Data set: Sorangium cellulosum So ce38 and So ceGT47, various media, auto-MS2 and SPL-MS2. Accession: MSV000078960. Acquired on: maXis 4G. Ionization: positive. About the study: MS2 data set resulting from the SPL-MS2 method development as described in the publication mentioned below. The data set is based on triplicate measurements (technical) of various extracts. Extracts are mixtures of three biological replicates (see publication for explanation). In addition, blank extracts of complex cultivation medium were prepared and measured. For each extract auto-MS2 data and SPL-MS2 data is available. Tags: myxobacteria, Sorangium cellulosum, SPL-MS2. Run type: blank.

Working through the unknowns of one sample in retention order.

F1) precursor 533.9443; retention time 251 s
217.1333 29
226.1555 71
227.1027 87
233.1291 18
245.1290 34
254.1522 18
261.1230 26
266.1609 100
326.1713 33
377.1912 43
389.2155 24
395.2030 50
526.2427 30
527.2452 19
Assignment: Tentative composition C19H19Br2N3NaO2S+. Much of the strong signal is not assigned to this ion.

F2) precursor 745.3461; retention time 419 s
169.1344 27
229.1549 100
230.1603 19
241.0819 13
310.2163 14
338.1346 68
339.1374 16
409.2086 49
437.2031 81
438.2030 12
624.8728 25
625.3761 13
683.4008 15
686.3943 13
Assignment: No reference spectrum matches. Ranked ion formulas (unconfirmed): C29H49N10O13+ 0.16. Small ions: 169.1344 C9H17N2O+.
